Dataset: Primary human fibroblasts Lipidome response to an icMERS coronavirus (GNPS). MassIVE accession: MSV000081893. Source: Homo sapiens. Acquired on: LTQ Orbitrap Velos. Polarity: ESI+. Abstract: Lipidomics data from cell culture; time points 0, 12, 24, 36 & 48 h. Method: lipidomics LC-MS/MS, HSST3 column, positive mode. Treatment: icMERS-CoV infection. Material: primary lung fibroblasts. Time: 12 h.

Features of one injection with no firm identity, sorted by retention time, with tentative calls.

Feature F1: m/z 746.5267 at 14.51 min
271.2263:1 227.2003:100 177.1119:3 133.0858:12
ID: Tentatively CCCCCCCCCCCC(=O)OCCOCCOCCOCCOCCOCCOCCOCCOCCOCCOCCOCCO or a related isomer (C36H72O14, [M+NH4]+). Class: Fatty Acyls. (p = 0.51).
Candidates for C36H72O14 [M+NH4]+, with the chance of each: CCCCCCCCCCCC(=O)OCCOCCOCCOCCOCCOCCOCCOCCOCCOCCOCCOCCO, p=40% | other, p=60%
Peak formulas, by exact mass: 133.0858 C6H13O3+ | 227.2003 C14H27O2+

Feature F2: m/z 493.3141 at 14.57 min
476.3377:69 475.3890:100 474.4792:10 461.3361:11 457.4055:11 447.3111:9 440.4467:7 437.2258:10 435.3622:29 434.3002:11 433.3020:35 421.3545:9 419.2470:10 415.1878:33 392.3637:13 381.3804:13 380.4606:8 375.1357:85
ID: The ion is C26H46NaO7+. This ion alone may not settle the call.

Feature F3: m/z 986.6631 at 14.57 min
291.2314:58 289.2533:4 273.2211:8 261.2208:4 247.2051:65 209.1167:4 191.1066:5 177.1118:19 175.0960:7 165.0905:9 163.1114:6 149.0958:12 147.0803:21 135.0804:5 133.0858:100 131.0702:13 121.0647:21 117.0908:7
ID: Tentatively CCCCCCCCCc1ccc(OCCOCCOCCOCCOCCOCCOCCOCCOCCOCCOCCOCCOCCOCCOCCOCCOCCO)cc1 or a related isomer (C49H92O18, [M+NH4]+). (p = 0.51).
Candidates for C49H92O18 [M+NH4]+, with the chance of each: CCCCCCCCCc1ccc(OCCOCCOCCOCCOCCOCCOCCOCCOCCOCCOCCOCCOCCOCCOCCOCCOCCO)cc1, p=36% | other, p=64%
Peak formulas, by exact mass: 117.0908 C6H13O2+ | 121.0647 C8H9O+ | 131.0702 C6H11O3+ | 133.0858 C6H13O3+ | 135.0804 C9H11O+ | 147.0803 C10H11O+ | 149.0958 C10H13O+ | 163.1114 C11H15O+ | 165.0905 C10H13O2+ | 175.0960 C8H15O4+ | 177.1118 C8H17O4+ | 191.1066 C12H15O2+ | 209.1167 C12H17O3+ | 247.2051 C17H27O+ | 261.2208 C18H29O+ | 273.2211 C19H29O+ | 289.2533 C20H33O+ | 291.2314 C19H31O2+

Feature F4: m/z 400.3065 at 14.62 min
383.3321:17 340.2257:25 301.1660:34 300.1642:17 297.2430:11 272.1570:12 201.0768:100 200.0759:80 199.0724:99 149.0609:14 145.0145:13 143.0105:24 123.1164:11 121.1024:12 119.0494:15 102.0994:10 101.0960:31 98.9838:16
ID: Best ion formula, uncertain: C22H42NO5+. This scan alone may not settle the call. Some main peaks are unassigned, so the spectrum may be mixed.

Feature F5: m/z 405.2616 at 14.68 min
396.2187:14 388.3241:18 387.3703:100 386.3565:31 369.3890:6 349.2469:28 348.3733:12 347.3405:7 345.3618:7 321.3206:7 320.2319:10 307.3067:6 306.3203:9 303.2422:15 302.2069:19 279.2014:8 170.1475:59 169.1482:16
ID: The ion is C22H38NaO5+. This ion alone may not settle the call.

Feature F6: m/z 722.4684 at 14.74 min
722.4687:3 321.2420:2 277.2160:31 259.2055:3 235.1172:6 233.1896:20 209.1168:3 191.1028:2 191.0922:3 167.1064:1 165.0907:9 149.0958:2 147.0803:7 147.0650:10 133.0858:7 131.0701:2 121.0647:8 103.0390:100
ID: Tentatively CCCCCCCCc1ccc(OCCOCCOCCOCCOCCOCCOCCOCCOCCOCCOCC(=O)O)cc1 or a related isomer (C36H64O13, [M+NH4]+). (p = 0.51).
Candidates for C36H64O13 [M+NH4]+, with the chance of each: CC(C)(C)CC(C)(C)c1ccc(OCCOCCOCCOCCOCCOCCOCCOCCOCCOCCOCC(=O)O)cc1, p=30% | CCCCCCCCc1ccc(OCCOCCOCCOCCOCCOCCOCCOCCOCCOCCOCC(=O)O)cc1, p=14% | other, p=56%
Peak formulas, by exact mass: 103.0390 C4H7O3+ | 121.0647 C8H9O+ | 133.0858 C6H13O3+ | 147.0650 C6H11O4+ | 147.0803 C10H11O+ | 165.0907 C10H13O2+ | 233.1896 C16H25O+ | 235.1172 C10H19O6+ | 277.2160 C18H29O2+ | 722.4687 precursor

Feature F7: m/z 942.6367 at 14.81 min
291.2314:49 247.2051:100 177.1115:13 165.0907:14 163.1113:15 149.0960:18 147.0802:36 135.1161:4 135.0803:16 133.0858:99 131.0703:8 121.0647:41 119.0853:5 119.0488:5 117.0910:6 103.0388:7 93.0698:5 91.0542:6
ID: Tentatively CCCCCCCCCc1ccc(OCCOCCOCCOCCOCCOCCOCCOCCOCCOCCOCCOCCOCCOCCOCCOCCO)cc1 or a related isomer (C47H88O17, [M+NH4]+). (p = 0.51).
Candidates for C47H88O17 [M+NH4]+, with the chance of each: CCCCCCCCCc1ccc(OCCOCCOCCOCCOCCOCCOCCOCCOCCOCCOCCOCCOCCOCCOCCOCCO)cc1, p=19% | CCCCCC(C)(CC)c1ccc(OCCOCCOCCOCCOCCOCCOCCOCCOCCOCCOCCOCCOCCOCCOCCOCCO)cc1, p=5% | CCCCCCC(C)(C)c1ccc(OCCOCCOCCOCCOCCOCCOCCOCCOCCOCCOCCOCCOCCOCCOCCOCCO)cc1, p=4% | CCCC(C)(CC(C)C)c1ccc(OCCOCCOCCOCCOCCOCCOCCOCCOCCOCCOCCOCCOCCOCCOCCOCCO)cc1, p=3% | other, p=69%
Peak formulas, by exact mass: 91.0542 C7H7+ | 93.0698 C7H9+ | 103.0388 C4H7O3+ | 117.0910 C6H13O2+ | 119.0488 C8H7O+ | 119.0853 C9H11+ | 121.0647 C8H9O+ | 131.0703 C6H11O3+ | 133.0858 C6H13O3+ | 135.0803 C9H11O+ | 135.1161 C10H15+ | 147.0802 C10H11O+ | 149.0960 C10H13O+ | 163.1113 C11H15O+ | 165.0907 C10H13O2+ | 177.1115 C8H17O4+ | 247.2051 C17H27O+ | 291.2314 C19H31O2+

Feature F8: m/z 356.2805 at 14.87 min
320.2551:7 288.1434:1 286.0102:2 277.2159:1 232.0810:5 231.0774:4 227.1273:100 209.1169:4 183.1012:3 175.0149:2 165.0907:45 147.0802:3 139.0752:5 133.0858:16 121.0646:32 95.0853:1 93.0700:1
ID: Tentatively CC(C)(C)CC(C)(C)c1ccc(OCCOCCOCCO)cc1 or a related isomer (C20H34O4, [M+NH4]+). Class: Benzene and substituted derivatives. (p = 0.52).
Candidates for C20H34O4 [M+NH4]+, with the chance of each: CC(C)(C)CC(C)(C)c1ccc(OCCOCCOCCO)cc1, p=47% | CCCCCC(C)(C)c1ccc(OCCOCCOCCO)cc1, p=6% | other, p=47%
Peak formulas, by exact mass: 121.0646 C8H9O+ | 139.0752 C8H11O2+ | 165.0907 C10H13O2+ loss of C10H25NO2 | 227.1273 C12H19O4+ loss of C8H19N

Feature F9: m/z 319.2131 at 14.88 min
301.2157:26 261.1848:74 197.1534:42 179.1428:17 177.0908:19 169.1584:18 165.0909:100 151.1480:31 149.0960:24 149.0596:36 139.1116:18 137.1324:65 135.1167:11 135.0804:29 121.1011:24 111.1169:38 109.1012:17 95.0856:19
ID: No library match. No confident formula. Small ions: 151.1480 C11H19+, 137.1324 C10H17+, 135.1167 C10H15+, 121.1011 C9H13+, 111.1169 C8H15+, 109.1012 C8H13+, 95.0856 C7H11+.

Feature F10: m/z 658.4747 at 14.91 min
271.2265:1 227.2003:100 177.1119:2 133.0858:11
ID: Tentatively CCCCCCCCCCCC(=O)OCCOCCOCCOCCOCCOCCOCCOCCOCCOCCO or a related isomer (C32H64O12, [M+NH4]+). (p = 0.51).
Candidates for C32H64O12 [M+NH4]+, with the chance of each: CCCCCCCCCCCC(=O)OCCOCCOCCOCCOCCOCCOCCOCCOCCOCCO, p=43% | other, p=57%
Peak formulas, by exact mass: 133.0858 C6H13O3+ | 227.2003 C14H27O2+

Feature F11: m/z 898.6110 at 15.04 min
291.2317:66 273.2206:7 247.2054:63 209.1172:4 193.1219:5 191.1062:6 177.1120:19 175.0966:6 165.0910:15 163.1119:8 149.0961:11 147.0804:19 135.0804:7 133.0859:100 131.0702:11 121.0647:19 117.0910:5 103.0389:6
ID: Tentatively CCCCCCCCCc1ccc(OCCOCCOCCOCCOCCOCCOCCOCCOCCOCCOCCOCCOCCOCCOCCO)cc1 or a related isomer (C45H84O16, [M+NH4]+). (p = 0.52).
Candidates for C45H84O16 [M+NH4]+, with the chance of each: CCCCCCCCCc1ccc(OCCOCCOCCOCCOCCOCCOCCOCCOCCOCCOCCOCCOCCOCCOCCO)cc1, p=16% | CCCCCC(C)(CC)c1ccc(OCCOCCOCCOCCOCCOCCOCCOCCOCCOCCOCCOCCOCCOCCOCCO)cc1, p=4% | other, p=80%
Peak formulas, by exact mass: 103.0389 C4H7O3+ | 117.0910 C6H13O2+ | 121.0647 C8H9O+ | 131.0702 C6H11O3+ | 133.0859 C6H13O3+ | 135.0804 C9H11O+ | 147.0804 C10H11O+ | 149.0961 C10H13O+ | 163.1119 C11H15O+ | 165.0910 C10H13O2+ | 175.0966 C8H15O4+ | 177.1120 C8H17O4+ | 191.1062 C12H15O2+ | 193.1219 C12H17O2+ | 247.2054 C17H27O+ | 273.2206 C19H29O+ | 291.2317 C19H31O2+

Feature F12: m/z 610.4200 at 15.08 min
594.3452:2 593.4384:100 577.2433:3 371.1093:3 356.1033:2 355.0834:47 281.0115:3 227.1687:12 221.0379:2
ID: Reads as siloxane background ion. This scan alone may not settle the call. (p = 0.93)

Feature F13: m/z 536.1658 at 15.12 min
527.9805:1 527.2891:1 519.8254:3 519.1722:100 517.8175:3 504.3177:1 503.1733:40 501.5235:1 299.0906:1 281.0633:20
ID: Reads as siloxane background ion. This scan alone may not settle the call. (p = 0.93)

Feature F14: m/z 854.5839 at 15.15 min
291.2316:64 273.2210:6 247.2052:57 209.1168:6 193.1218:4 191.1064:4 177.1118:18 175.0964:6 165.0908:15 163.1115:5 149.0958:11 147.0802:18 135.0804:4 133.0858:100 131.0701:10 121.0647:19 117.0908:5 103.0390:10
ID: Tentatively CCCCCCCCCc1ccc(OCCOCCOCCOCCOCCOCCOCCOCCOCCOCCOCCOCCOCCOCCO)cc1 or a related isomer (C43H80O15, [M+NH4]+). Class: Phenol ethers. (p = 0.52).
Candidates for C43H80O15 [M+NH4]+, with the chance of each: CCCCCCCCCc1ccc(OCCOCCOCCOCCOCCOCCOCCOCCOCCOCCOCCOCCOCCOCCO)cc1, p=15% | CCC(C)CCC(CC)c1ccc(OCCOCCOCCOCCOCCOCCOCCOCCOCCOCCOCCOCCOCCOCCO)cc1, p=4% | CCCCCCC(C)(C)c1ccc(OCCOCCOCCOCCOCCOCCOCCOCCOCCOCCOCCOCCOCCOCCO)cc1, p=3% | other, p=78%
Peak formulas, by exact mass: 103.0390 C4H7O3+ | 117.0908 C6H13O2+ | 121.0647 C8H9O+ | 131.0701 C6H11O3+ | 133.0858 C6H13O3+ | 147.0802 C10H11O+ | 149.0958 C10H13O+ | 163.1115 C11H15O+ | 165.0908 C10H13O2+ | 175.0964 C8H15O4+ | 177.1118 C8H17O4+ | 191.1064 C12H15O2+ | 193.1218 C12H17O2+ | 209.1168 C12H17O3+ | 247.2052 C17H27O+ | 273.2210 C19H29O+ | 291.2316 C19H31O2+

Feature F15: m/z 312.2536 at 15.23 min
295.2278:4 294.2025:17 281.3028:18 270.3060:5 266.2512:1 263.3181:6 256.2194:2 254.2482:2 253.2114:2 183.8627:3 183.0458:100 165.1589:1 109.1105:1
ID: Best ion formula, uncertain: C18H34NO3+. This scan alone may not settle the call. Some main peaks are unassigned, so the spectrum may be mixed.
